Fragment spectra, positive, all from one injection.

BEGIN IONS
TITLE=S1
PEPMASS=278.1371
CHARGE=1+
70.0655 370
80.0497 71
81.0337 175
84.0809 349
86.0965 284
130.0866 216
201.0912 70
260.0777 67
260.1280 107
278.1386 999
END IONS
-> Precursor loses H2O to 260.1280. Fragments with one fitting formula: 130.0866 C6H12NO2+, 86.0965 C5H12N+, 84.0809 C5H10N+, 81.0337 C5H5O+, 80.0497 C5H6N+, 70.0655 C4H8N+. Often a marker: 86.0965 (leucine or isoleucine immonium), 84.0809 (lysine or pipecolate immonium), 70.0655 (proline immonium); isomers are possible. No formula scored well. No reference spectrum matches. tR 32 s.

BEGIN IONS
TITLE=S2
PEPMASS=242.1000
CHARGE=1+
84.0445 133 C4H6NO+
86.0966 150 C5H12N+
100.1121 135 C6H14N+
112.0369 96 C3H7NNaO2+
123.0442 76 C7H7O2+
132.1022 80 C6H14NO2+
153.0522 84 C6H10NaO3+
197.1289 139
224.0898 97 C9H15NNaO4+
242.1000 999 precursor
END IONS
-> Tentatively pantothenic acid, CC(C)(CO)C(O)C(=O)NCCC(=O)O (C9H17NO5, [M+Na]+). This scan alone may not settle the call. (p = 0.52). tR 35 s.
Candidates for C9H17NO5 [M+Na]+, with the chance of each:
pantothenic acid, CC(C)(CO)C(O)C(=O)NCCC(=O)O 0.52
something else 0.48

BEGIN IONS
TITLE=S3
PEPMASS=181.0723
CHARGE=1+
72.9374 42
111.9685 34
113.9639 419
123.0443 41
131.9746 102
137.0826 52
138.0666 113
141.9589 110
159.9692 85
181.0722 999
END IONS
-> The ion is C7H9N4O2+. tR 38 s.

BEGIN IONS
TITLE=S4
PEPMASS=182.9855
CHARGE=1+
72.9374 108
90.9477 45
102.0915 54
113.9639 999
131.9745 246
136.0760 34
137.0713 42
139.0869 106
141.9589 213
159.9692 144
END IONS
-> Reads as inorganic or metal-containing ion. (p = 0.80). tR 34 s.

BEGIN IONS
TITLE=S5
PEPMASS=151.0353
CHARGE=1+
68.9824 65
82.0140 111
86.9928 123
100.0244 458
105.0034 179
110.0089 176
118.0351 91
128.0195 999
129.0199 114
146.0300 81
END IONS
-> Likely magnesium adduct ion: MgC5H7N2O2+. (p = 0.79). tR 41 s.

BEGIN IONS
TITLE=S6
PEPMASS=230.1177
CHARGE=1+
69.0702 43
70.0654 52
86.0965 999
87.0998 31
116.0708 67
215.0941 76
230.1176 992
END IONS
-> The ion is C14H16NO2+. tR 40 s.

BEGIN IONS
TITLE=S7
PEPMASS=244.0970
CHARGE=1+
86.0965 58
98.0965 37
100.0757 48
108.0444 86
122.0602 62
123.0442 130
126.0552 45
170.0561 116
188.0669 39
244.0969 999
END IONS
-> The ion is C14H14NO3+. This scan alone may not settle the call. tR 39 s.

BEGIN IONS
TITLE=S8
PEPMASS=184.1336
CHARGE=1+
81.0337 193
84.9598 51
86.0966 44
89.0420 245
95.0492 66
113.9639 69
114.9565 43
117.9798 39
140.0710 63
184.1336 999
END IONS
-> Tentative composition C10H18NO2+. May be an in-source fragment. tR 38 s.
